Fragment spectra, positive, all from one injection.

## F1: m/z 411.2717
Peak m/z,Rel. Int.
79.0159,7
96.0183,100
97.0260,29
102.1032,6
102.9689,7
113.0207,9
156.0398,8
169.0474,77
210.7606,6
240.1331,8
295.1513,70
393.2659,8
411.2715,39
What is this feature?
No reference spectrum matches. Candidate ion formulas, none certain: C21H40NaO6+, score 0.13. Low-mass fragments fit 102.1032 C4H12N3+. Retention 6.3 min.

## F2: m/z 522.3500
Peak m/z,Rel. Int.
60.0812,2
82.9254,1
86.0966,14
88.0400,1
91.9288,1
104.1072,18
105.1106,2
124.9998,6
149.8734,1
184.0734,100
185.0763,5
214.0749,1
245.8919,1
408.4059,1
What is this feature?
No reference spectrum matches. No confident formula. Low-mass fragments fit 104.1072 C5H14NO+, 86.0966 C5H12N+. Retention 6.2 min.

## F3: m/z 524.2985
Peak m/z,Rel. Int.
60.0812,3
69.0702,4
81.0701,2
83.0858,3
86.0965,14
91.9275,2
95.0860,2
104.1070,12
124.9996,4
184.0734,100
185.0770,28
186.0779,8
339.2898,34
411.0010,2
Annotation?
Tentatively the lipid PC 16:1;O (C24H46NO9P, [M+H]+). Retention 6.2 min.
Peaks: 339.2898: C21H39O3+; 184.0734: C5H15NO4P+; 104.1070: C5H14NO+; 86.0965: C5H12N+

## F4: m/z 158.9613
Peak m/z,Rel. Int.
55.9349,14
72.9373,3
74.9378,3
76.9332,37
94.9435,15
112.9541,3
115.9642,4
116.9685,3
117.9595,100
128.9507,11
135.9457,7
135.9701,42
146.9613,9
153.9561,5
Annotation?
Reads as inorganic or metal-containing ion. Retention 6.4 min.

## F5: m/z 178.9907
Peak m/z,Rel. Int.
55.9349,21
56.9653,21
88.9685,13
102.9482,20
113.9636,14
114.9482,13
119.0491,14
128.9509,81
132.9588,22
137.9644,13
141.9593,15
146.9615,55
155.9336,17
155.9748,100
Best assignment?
Reads as inorganic or metal-containing ion. Retention 6.1 min.

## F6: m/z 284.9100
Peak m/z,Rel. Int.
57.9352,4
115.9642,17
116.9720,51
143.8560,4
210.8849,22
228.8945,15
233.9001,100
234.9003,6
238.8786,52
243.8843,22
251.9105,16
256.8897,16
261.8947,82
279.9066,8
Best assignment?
Reads as inorganic or metal-containing ion. Retention 6.7 min.

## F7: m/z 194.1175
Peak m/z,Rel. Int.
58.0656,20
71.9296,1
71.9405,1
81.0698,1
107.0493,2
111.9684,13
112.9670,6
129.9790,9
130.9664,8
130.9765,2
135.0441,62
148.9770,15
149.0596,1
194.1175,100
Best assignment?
Ion C11H16NO2+, likely [M]+ of C11H16NO2; structure open. Retention 6.6 min.
Chance of each structure for C11H16NO2 [M]+: 0.51 (4-carboxyphenyl)methyl-trimethylazanium, C[N+](C)(C)Cc1ccc(C(=O)O)cc1; 0.49 none of these
Peaks: 194.1175: C11H16NO2+ (precursor); 135.0441: C8H7O2+ loss of C3H9N; 58.0656: C3H8N+

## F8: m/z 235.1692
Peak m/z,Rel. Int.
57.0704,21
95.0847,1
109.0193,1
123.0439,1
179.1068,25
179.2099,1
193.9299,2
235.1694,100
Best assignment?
[M+H]+ of C15H22O2, probably 3,5-Ditert-butyl-4-hydroxybenzaldehyde, CC(C)(C)c1cc(C=O)cc(C(C)(C)C)c1O. Retention 6.3 min.
Chance of each structure for C15H22O2 [M+H]+: 0.88 3,5-Ditert-butyl-4-hydroxybenzaldehyde, CC(C)(C)c1cc(C=O)cc(C(C)(C)C)c1O; 0.06 3,5-Di-tert-butylsalicylaldehyde, CC(C)(C)c1cc(C=O)c(O)c(C(C)(C)C)c1; 0.06 none of these
Peaks: 235.1694: C15H23O2+ (precursor); 179.1068: C11H15O2+ from *c1cc(C=O)cc(C(C)(C)C)c1O; 123.0439: C7H7O2+; 95.0847: C7H11+; 57.0704: C4H9+ from *C(C)(C)C

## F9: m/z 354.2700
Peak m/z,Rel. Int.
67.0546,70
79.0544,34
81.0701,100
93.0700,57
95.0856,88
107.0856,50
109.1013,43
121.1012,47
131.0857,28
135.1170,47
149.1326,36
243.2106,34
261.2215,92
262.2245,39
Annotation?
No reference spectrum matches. No confident formula. Low-mass fragments fit 149.1326 C11H17+, 135.1170 C10H15+, 131.0857 C10H11+, 121.1012 C9H13+, 109.1013 C8H13+, 107.0856 C8H11+, 95.0856 C7H11+, 93.0700 C7H9+, 81.0701 C6H9+, 79.0544 C6H7+, 67.0546 C5H7+. Retention 6.0 min.

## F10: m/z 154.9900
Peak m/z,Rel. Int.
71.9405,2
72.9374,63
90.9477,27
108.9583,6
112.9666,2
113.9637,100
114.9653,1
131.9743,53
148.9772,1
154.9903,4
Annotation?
Reads as inorganic or metal-containing ion. Retention 6.6 min.

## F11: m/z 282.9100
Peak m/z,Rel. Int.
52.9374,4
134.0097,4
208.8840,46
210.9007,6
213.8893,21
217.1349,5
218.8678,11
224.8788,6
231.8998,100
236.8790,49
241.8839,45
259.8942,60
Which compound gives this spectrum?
Reads as inorganic or metal-containing ion. Retention 6.2 min.

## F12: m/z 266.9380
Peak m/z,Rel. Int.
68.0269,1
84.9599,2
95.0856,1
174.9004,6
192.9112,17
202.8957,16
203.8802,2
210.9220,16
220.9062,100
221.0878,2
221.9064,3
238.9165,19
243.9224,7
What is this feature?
Reads as inorganic or metal-containing ion. Retention 6.5 min.

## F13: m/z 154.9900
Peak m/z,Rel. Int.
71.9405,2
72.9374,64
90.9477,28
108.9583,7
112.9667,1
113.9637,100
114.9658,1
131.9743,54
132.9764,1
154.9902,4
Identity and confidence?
Reads as inorganic or metal-containing ion. Retention 6.0 min.

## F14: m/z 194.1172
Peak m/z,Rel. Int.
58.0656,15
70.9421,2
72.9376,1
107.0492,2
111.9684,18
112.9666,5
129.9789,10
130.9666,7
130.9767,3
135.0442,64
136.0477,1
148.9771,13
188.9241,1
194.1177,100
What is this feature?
Ion C11H16NO2+, likely [M]+ of C11H16NO2; structure open. Retention 6.1 min.
Chance of each structure for C11H16NO2 [M]+: 0.51 (4-carboxyphenyl)methyl-trimethylazanium, C[N+](C)(C)Cc1ccc(C(=O)O)cc1; 0.49 none of these
Peaks: 194.1177: C11H16NO2+ (precursor); 135.0442: C8H7O2+ loss of C3H9N; 58.0656: C3H8N+

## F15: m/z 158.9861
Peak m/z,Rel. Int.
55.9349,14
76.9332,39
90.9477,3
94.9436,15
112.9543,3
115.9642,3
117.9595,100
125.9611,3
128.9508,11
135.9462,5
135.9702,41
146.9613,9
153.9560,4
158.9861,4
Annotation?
Reads as inorganic or metal-containing ion. Retention 6.5 min.

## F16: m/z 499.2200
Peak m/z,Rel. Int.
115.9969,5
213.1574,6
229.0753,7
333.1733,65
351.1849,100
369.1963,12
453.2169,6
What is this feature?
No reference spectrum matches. Candidate ion formulas, none certain: C28H32N2NaO5+, score 0.17. Retention 6.0 min.

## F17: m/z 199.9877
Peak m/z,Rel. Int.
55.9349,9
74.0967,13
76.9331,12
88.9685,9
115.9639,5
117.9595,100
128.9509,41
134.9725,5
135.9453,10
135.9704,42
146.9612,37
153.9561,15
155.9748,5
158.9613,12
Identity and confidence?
Reads as inorganic or metal-containing ion. Retention 6.4 min.

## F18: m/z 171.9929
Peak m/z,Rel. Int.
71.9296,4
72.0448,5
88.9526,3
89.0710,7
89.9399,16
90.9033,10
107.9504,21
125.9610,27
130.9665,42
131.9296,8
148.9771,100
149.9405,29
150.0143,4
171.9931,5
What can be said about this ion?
Reads as inorganic or metal-containing ion. Retention 6.3 min.

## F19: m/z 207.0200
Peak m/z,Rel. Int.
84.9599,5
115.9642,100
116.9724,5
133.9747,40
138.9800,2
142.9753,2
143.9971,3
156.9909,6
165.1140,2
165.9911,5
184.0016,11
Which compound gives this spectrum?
Reads as inorganic or metal-containing ion. A better scan would help confirm this. Retention 6.8 min.

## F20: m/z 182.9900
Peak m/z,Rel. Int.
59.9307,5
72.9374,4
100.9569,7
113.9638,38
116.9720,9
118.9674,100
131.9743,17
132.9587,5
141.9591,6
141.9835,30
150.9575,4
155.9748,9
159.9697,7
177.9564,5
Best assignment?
Reads as inorganic or metal-containing ion. Retention 6.4 min.

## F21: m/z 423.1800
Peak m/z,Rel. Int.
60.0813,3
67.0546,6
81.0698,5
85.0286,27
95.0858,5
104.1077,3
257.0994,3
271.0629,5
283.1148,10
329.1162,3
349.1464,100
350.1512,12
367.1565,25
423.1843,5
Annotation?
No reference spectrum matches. No confident formula. Low-mass fragments fit 85.0286 C4H5O2+, 67.0546 C5H7+. Retention 6.0 min.

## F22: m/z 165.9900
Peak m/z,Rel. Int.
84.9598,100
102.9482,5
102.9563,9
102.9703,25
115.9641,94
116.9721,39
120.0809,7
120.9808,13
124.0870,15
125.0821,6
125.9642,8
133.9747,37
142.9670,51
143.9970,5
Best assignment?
Reads as inorganic or metal-containing ion. Retention 6.5 min.

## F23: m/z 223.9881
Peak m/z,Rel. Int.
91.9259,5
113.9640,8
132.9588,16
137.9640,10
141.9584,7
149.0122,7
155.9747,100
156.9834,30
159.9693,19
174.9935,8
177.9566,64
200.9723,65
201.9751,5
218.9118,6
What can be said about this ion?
Reads as inorganic or metal-containing ion. Retention 6.2 min.

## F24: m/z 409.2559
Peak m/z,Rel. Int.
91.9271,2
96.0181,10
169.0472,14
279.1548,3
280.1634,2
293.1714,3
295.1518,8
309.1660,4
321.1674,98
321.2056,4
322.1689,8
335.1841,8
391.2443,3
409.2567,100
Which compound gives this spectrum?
Ion C21H38NaO6+, likely [M+Na]+ of C21H38O6; structure open. A better scan would help confirm this. Retention 5.9 min.
Peaks: 409.2567: C21H38NaO6+ (precursor); 335.1841: C17H28NaO5+ loss of C4H10O; 321.2056: C19H29O4+ loss of C2H9NaO2; 321.1674: C16H26NaO5+ loss of C5H12O; 295.1518: C14H24NaO5+; 169.0472: C6H10NaO4+

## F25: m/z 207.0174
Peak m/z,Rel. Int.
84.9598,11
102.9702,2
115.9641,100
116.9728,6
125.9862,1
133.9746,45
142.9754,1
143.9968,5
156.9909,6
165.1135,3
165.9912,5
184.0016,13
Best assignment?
Reads as inorganic or metal-containing ion. Retention 6.2 min.

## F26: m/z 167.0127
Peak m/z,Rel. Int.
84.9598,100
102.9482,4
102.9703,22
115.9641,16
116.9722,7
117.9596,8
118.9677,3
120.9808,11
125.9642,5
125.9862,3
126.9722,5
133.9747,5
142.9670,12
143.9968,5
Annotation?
Reads as inorganic or metal-containing ion. Retention 6.1 min.

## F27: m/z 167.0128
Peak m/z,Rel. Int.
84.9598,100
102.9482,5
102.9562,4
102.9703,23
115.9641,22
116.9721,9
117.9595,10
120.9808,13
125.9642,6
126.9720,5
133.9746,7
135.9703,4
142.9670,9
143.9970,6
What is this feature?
Reads as inorganic or metal-containing ion. Retention 6.6 min.

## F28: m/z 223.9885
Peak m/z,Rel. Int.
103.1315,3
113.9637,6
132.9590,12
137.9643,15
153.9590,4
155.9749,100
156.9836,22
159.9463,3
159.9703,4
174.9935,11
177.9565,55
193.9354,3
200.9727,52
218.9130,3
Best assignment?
Reads as inorganic or metal-containing ion. Retention 6.7 min.

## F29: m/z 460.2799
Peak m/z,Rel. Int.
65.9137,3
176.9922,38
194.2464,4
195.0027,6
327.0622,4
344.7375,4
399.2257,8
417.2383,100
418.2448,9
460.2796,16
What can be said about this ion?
Tentatively the lipid LPE O-16:1 (C21H44NO6P, [M+Na]+). Retention 6.4 min.
Peaks: 460.2796: C21H44NNaO6P+ (precursor); 417.2383: C19H39NaO6P+ loss of C2H5N; 399.2257: C19H37NaO5P+ loss of C2H7NO; 195.0027: C3H9NaO6P+; 176.9922: C3H7NaO5P+

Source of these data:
Sample origin: Mus musculus
Instrument: Q Exactive
Method: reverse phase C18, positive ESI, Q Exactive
Extract: methanol-water (1:1)
Dataset: ABX 3D Mouse Plates 1-16
Keywords: 3DMouse
Accession: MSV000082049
